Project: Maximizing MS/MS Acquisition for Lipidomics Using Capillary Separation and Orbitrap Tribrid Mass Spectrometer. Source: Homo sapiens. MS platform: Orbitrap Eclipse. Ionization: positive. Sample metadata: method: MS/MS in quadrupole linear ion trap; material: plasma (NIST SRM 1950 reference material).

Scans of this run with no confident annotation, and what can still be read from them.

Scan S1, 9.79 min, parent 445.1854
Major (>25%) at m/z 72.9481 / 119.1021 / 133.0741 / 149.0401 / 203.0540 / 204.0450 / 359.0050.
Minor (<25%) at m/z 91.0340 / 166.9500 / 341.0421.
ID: Reads as siloxane background ion. A better scan would help confirm this. (p = 0.93)

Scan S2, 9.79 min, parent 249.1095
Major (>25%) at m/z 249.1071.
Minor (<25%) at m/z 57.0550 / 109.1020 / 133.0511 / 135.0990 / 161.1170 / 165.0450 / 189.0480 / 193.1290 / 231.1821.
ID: No annotation.

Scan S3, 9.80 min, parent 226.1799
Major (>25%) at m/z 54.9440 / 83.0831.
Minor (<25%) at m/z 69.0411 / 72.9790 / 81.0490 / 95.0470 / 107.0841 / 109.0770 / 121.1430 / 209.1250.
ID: Ion formula C13H24NO2+; adduct and structure open. A better scan would help confirm this. Some main peaks are unassigned, so the spectrum may be mixed.

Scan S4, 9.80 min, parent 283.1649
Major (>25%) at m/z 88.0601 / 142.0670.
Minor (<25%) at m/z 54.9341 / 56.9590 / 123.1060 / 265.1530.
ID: Best ion formula, uncertain: C14H23N2O4+. A better scan would help confirm this. Some main peaks are unassigned, so the spectrum may be mixed.

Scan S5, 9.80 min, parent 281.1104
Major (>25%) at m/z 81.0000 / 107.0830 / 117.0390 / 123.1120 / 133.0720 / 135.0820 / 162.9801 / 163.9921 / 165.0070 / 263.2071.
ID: Not annotated.

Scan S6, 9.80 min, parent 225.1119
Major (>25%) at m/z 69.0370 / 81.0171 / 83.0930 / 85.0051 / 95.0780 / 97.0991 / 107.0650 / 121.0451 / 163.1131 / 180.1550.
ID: Ion formula C12H17O4+; adduct and structure open. A better scan would help confirm this. Some main peaks are unassigned, so the spectrum may be mixed.

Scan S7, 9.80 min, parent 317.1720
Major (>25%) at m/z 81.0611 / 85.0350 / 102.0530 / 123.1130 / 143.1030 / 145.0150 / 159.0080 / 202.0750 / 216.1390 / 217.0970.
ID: Best ion formula, uncertain: C17H26NaO4+. This ion alone may not settle the call.

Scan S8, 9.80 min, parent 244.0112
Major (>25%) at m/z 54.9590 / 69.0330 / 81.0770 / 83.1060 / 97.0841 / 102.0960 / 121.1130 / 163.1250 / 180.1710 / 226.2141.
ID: Unknown.

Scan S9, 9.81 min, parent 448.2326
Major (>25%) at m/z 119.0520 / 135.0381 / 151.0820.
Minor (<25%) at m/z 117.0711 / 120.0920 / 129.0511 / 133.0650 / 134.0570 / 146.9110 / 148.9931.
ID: Best ion formula, uncertain: C24H34NO7+. A better scan would help confirm this. Some main peaks are unassigned, so the spectrum may be mixed.

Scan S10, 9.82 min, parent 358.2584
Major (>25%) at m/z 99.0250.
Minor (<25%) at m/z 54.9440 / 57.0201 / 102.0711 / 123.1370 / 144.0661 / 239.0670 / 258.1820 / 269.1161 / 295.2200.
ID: Best ion formula, uncertain: C19H36NO5+. A better scan would help confirm this. Some main peaks are unassigned, so the spectrum may be mixed.

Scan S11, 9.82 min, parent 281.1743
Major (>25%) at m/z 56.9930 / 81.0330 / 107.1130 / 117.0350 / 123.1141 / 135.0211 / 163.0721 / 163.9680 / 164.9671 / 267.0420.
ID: Best ion formula, uncertain: C16H25O4+. This spectrum alone may not be enough to confirm it.

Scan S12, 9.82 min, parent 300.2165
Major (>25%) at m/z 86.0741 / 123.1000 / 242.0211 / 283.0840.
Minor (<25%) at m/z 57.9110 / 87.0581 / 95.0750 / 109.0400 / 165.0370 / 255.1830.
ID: Best ion formula, uncertain: C16H30NO4+. A better scan would help confirm this. Some main peaks are unassigned, so the spectrum may be mixed.

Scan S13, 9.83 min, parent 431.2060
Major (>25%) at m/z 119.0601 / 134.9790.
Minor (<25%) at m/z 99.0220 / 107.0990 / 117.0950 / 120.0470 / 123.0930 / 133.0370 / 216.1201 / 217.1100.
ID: Ion formula C24H31O7+; adduct and structure open. A better scan would help confirm this. Some main peaks are unassigned, so the spectrum may be mixed.

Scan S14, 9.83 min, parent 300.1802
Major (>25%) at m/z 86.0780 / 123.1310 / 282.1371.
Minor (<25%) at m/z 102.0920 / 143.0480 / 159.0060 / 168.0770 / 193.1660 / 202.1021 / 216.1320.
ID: Best ion formula, uncertain: C15H26NO5+. A better scan would help confirm this. Some main peaks are unassigned, so the spectrum may be mixed.

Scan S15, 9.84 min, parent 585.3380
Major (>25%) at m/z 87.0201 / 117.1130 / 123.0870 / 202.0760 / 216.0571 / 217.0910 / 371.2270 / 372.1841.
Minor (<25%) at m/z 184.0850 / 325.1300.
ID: Not annotated.

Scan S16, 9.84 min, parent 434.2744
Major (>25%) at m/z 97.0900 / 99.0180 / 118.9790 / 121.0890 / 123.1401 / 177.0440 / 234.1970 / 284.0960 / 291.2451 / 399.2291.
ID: No confident match or formula.

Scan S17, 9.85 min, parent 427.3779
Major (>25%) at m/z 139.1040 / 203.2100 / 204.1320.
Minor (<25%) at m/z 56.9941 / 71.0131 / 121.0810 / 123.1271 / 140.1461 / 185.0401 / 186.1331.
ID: Ion formula C26H51O4+; adduct and structure open. A better scan would help confirm this. Some main peaks are unassigned, so the spectrum may be mixed.

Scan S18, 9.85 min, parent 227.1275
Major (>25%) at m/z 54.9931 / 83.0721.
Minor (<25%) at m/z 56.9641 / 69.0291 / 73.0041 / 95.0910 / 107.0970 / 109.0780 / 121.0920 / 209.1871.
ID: Ion formula C12H19O4+; adduct and structure open. A better scan would help confirm this. Some main peaks are unassigned, so the spectrum may be mixed.

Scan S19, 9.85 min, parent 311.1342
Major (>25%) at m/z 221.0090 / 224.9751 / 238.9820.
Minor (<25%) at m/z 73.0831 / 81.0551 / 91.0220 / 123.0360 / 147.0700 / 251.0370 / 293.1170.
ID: Reads as siloxane background ion. A better scan would help confirm this. (p = 0.93)

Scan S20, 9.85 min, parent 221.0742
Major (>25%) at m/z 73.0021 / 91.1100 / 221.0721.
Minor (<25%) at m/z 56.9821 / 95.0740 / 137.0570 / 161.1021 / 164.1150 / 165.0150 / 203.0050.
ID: Reads as metal adduct ion. A better scan would help confirm this. (p = 0.95)

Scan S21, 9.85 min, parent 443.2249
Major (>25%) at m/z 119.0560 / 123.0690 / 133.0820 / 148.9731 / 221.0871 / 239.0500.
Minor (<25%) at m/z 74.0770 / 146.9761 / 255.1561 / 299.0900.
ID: Reads as siloxane background ion. A better scan would help confirm this. (p = 0.93)

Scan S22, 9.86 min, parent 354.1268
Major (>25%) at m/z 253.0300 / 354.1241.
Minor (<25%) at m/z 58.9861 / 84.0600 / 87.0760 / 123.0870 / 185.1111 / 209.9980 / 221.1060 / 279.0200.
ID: Formula candidates: C19H20N3O2S+ (29% of fragment height).

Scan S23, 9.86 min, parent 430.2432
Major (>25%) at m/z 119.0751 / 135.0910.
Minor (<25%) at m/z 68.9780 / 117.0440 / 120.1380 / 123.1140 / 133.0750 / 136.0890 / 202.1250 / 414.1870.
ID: Unknown.

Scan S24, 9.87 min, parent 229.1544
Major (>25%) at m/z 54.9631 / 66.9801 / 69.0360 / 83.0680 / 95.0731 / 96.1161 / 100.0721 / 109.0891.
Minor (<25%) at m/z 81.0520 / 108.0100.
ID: Best ion formula, uncertain: C11H21N2O3+. A better scan would help confirm this. Some main peaks are unassigned, so the spectrum may be mixed.

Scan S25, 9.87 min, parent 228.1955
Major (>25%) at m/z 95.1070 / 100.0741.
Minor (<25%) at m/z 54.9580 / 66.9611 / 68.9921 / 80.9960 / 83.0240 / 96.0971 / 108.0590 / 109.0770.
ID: Best ion formula, uncertain: C13H26NO2+. Some main peaks are unassigned, so the spectrum may be mixed.

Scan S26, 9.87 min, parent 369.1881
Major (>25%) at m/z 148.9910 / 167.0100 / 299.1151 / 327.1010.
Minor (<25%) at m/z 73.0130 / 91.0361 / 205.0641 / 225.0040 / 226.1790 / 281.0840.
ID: Reads as siloxane background ion. A better scan would help confirm this. (p = 0.93)

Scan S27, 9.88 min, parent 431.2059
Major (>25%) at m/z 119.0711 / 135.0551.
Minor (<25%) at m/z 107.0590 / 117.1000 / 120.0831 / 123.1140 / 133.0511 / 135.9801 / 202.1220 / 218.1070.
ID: Best ion formula, uncertain: C24H31O7+. A better scan would help confirm this.

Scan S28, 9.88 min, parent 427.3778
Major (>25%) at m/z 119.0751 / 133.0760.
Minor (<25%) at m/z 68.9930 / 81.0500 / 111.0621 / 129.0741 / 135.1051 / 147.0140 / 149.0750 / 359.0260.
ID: Ion formula C26H51O4+; adduct and structure open. A better scan would help confirm this. Some main peaks are unassigned, so the spectrum may be mixed.

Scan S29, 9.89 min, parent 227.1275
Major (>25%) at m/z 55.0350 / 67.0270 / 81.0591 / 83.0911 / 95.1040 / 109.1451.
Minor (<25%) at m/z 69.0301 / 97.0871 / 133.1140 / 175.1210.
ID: Ion formula C12H19O4+; adduct and structure open. A better scan would help confirm this. Some main peaks are unassigned, so the spectrum may be mixed.

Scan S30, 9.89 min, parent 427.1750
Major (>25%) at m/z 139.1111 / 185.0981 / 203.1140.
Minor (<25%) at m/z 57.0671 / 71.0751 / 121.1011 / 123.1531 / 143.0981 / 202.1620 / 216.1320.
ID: Unassigned.

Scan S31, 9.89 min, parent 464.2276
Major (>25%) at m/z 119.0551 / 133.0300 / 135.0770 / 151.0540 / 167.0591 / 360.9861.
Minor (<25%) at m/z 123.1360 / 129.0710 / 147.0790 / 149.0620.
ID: Ion formula C24H34NO8+; adduct and structure open. A better scan would help confirm this.

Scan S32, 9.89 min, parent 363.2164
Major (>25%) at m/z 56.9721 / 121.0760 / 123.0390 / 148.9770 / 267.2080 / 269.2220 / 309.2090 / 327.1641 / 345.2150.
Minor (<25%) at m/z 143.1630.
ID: Best ion formula, uncertain: C21H31O5+. A better scan would help confirm this. Some main peaks are unassigned, so the spectrum may be mixed.

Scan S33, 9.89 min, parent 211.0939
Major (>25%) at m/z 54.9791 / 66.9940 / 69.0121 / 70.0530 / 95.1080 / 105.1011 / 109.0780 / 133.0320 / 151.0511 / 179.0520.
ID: Ion formula C9H16NaO4+; adduct and structure open. A better scan would help confirm this. Some main peaks are unassigned, so the spectrum may be mixed.

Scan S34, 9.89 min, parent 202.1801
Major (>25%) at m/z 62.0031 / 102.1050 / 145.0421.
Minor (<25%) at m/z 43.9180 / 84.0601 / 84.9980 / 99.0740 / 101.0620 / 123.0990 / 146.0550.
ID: Best ion formula, uncertain: C11H24NO2+.
